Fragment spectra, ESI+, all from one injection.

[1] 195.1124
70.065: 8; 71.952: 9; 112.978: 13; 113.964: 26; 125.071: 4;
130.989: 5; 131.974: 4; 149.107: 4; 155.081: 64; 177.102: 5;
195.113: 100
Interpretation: Ion C10H15N2O2+, likely [M+H]+ of C10H14N2O2; structure open. Class: Carboxylic acids and derivatives. Elutes at 280 s.
Candidates for C10H14N2O2 [M+H]+, with the chance of each: O=C1C2CCCN2C(=O)C2CCCN12 27%; C=CCC1NC(=O)C2CCCN2C1=O 15%; C=CCN1CC(=O)N2CCCC2C1=O 7%; CC(C)=C1NC(=O)C2CCCN2C1=O (in silico) 3%; not listed 48%
Peak formulas, by exact mass: 195.113 = C10H15N2O2+ (precursor); 177.102 = C10H13N2O+ (H2O lost); 155.081 = C7H11N2O2+ (C3H4 lost); 149.107 = C9H13N2+ (CH2O2 lost); 125.071 = C6H9N2O+ (C4H6O lost); 70.065 = C4H8N+ (C6H7NO2 lost)

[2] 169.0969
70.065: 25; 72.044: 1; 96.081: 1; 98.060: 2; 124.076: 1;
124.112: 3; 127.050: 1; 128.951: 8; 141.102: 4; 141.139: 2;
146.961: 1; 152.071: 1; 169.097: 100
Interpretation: [M+H]+ of C8H12N2O2, probably Cyclo(-Ala-Pro), CC1N=C(O)C2CCCN2C1=O. Elutes at 276 s.
Candidates for C8H12N2O2 [M+H]+, with the chance of each: Cyclo(-Ala-Pro), CC1N=C(O)C2CCCN2C1=O 72%; not listed 28%
Peak formulas, by exact mass: 169.097 = C8H13N2O2+ (precursor); 141.102 = C7H13N2O+ (CO lost); 127.050 = C5H7N2O2+ (C3H6 lost); 98.060 = C5H8NO+ (C3H5NO lost); 72.044 = C3H6NO+ (C5H7NO lost); 70.065 = C4H8N+ pyrrolinium (proline/pyrrolidine immonium)

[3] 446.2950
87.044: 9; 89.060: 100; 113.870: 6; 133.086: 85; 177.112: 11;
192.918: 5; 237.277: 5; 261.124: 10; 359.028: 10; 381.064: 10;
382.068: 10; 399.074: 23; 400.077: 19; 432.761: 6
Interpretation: Ion C19H44NO10+, likely [M+NH4]+ of C19H40O10; structure open. Class: Organooxygen compounds. This scan alone may not settle the call. Elutes at 231 s.
Candidates for C19H40O10 [M+NH4]+, with the chance of each: CC(O)COCCOCCOCCOCCOCCOCCOCCOCCO 24%; CC(CO)OCCOCCOCCOCCOCCOCCOCCOCCO (in silico) 8%; nonaethylene glycol monomethyl ether, COCCOCCOCCOCCOCCOCCOCCOCCOCCO 6%; OCCCOCCOCCOCCOCCOCCOCCOCCOCCO (in silico) 3%; not listed 59%
Peak formulas, by exact mass: 177.112 = C8H17O4+; 133.086 = C6H13O3+; 89.060 = C4H9O2+; 87.044 = C4H7O2+

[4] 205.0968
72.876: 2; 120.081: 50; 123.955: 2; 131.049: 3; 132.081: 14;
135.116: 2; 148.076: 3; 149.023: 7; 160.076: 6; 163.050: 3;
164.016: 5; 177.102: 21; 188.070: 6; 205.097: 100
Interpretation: [M+H]+ of C11H12N2O2; a weak lead is O=C1CNC(=O)C(Cc2ccccc2)N1 or something close to it. Class: Carboxylic acids and derivatives. Elutes at 273 s.
Candidates for C11H12N2O2 [M+H]+, with the chance of each: O=C1CNC(=O)C(Cc2ccccc2)N1 54%; not listed 46%
Peak formulas, by exact mass: 205.097 = C11H13N2O2+ (precursor); 188.070 = C11H10NO2+ (NH3 lost); 177.102 = C10H13N2O+ (CO lost); 163.050 = C8H7N2O2+ (C3H6 lost); 160.076 = C10H10NO+ (CH3NO lost); 148.076 = C9H10NO+ (C2H3NO lost); 132.081 = C9H10N+ (C2H3NO2 lost); 131.049 = C9H7O+ (C2H6N2O lost); 120.081 = C8H10N+ (C3H3NO2 lost)

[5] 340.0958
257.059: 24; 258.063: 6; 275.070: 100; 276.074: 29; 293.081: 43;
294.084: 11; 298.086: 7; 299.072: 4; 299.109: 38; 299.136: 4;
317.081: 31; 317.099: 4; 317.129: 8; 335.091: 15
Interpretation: Tentative composition C17H15ClN5O+. Another ion of the same compound would help confirm this. Much of the strong signal is not assigned to this ion. Elutes at 275 s.

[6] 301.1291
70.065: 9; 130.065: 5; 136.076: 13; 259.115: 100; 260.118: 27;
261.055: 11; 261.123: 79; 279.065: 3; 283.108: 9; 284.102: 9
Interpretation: Low-mass fragments fit 136.076 C8H10NO+, 70.065 C4H8N+. Elutes at 224 s.

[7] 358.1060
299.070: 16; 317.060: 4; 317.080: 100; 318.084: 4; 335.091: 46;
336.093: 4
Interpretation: Tentative composition C17H17ClN5O2+. Elutes at 278 s.
Peak formulas, by exact mass: 317.080 = C15H14ClN4O2+ (C2H3N lost); 299.070 = C15H12ClN4O+ (C2H5NO lost)

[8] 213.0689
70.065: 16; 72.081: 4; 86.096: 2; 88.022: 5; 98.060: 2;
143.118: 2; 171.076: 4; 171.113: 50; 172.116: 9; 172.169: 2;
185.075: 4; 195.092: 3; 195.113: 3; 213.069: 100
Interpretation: Ion C9H13N2O2S+, likely [M+H]+ of C9H12N2O2S; structure open. Elutes at 238 s.

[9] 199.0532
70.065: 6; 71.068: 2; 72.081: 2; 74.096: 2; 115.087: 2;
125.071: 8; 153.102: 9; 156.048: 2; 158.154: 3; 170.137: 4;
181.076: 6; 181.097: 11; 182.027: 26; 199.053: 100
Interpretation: Mass differences fit NH3 to 182.027. Low-mass fragments fit 125.071 C6H9N2O+, 72.081 C4H10N+, 70.065 C4H8N+. Often a marker: 70.065 (proline immonium); isomers are possible. Elutes at 248 s.

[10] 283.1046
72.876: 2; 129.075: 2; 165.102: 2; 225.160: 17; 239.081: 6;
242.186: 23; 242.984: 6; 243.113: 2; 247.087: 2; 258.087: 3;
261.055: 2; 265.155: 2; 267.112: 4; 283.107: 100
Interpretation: Ion formula C14H16N2NaO3+; adduct and structure open. Another ion of the same compound would help confirm this. Elutes at 242 s.

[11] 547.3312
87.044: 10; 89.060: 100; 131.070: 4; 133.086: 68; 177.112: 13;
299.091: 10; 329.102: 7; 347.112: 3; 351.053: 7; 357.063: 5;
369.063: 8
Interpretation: [M+H]+ of C24H50O13, probably dodecaethylene glycol, OCCOCCOCCOCCOCCOCCOCCOCCOCCOCCOCCOCCO. Class: Organooxygen compounds. Elutes at 231 s.
Candidates for C24H50O13 [M+H]+, with the chance of each: dodecaethylene glycol, OCCOCCOCCOCCOCCOCCOCCOCCOCCOCCOCCOCCO 82%; not listed 18%
Peak formulas, by exact mass: 177.112 = C8H17O4+ (piece *CCOCCOCCOCCO); 133.086 = C6H13O3+ (piece *CCOCCOCCO); 89.060 = C4H9O2+ (piece *CCOCCO); 87.044 = C4H7O2+

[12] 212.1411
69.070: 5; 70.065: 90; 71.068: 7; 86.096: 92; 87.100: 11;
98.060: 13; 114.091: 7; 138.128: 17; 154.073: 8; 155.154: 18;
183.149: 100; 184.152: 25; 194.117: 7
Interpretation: Low-mass fragments fit 138.128 C9H16N+, 114.091 C6H12NO+, 98.060 C5H8NO+, 86.096 C5H12N+, 70.065 C4H8N+, 69.070 C5H9+. Often a marker: 86.096 (leucine or isoleucine immonium), 70.065 (proline immonium); isomers are possible. Elutes at 313 s.

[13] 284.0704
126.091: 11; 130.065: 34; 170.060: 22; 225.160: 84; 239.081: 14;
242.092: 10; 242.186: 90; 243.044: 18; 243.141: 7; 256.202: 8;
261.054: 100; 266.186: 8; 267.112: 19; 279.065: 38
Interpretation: Low-mass fragments fit 130.065 C9H8N+, 126.091 C7H12NO+. Often a marker: 130.065 (indole methylene); isomers are possible. Elutes at 226 s.

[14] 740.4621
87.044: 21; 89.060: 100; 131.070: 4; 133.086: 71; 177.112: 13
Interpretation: [M+NH4]+ of C32H66O17, probably HO-PEG16-OH, OCCOCCOCCOCCOCCOCCOCCOCCOCCOCCOCCOCCOCCOCCOCCOCCO. Class: Organooxygen compounds. Elutes at 309 s.
Candidates for C32H66O17 [M+NH4]+, with the chance of each: HO-PEG16-OH, OCCOCCOCCOCCOCCOCCOCCOCCOCCOCCOCCOCCOCCOCCOCCOCCO 84%; not listed 16%
Peak formulas, by exact mass: 177.112 = C8H17O4+ (piece *CCOCCOCCOCCO); 133.086 = C6H13O3+ (piece *CCOCCOCCO); 89.060 = C4H9O2+ (piece *CCOCCO); 87.044 = C4H7O2+

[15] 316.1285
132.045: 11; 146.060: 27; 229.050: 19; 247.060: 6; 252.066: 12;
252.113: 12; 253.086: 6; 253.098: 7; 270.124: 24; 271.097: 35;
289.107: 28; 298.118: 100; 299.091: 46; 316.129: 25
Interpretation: Ion C16H18N3O4+, likely [M+H]+ of C16H17N3O4; structure open. Elutes at 233 s.
Candidates for C16H17N3O4 [M+H]+, with the chance of each: Maremycin D2, C=C1NC(=O)C(C(C)C2(O)C(=O)N(C)c3ccccc32)NC1=O 36%; Asperochramide D, O=C1NC(CC2(O)C(=O)Nc3ccccc32)C(=O)N2CCCC12 14%; PyroGlu-Trp, O=C1CCC(C(=O)NC(Cc2c[nH]c3ccccc23)C(=O)O)N1 9%; not listed 41%
Peak formulas, by exact mass: 316.129 = C16H18N3O4+ (precursor); 298.118 = C16H16N3O3+ (H2O lost); 270.124 = C15H16N3O2+ (CH2O2 lost); 253.098 = C15H13N2O2+ (CH5NO2 lost); 252.113 = C15H14N3O+ (CH2O2 + H2O lost); 252.066 = C15H10NO3+ (CH8N2O lost); 229.050 = C13H9O4+ (C3H9N3 lost); 146.060 = C9H8NO+ (C7H10N2O3 lost); 132.045 = C8H6NO+ (C8H12N2O3 lost)

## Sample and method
Species: Micromonospora chokoriensis
Acquired on: Q Exactive
Run details: method: Q Exactive; medium: A1 agar; extract: Bligh and Dyer extraction, lower layer, methanol reconstituted
Data set: Micromonospora DesFerrioxamines
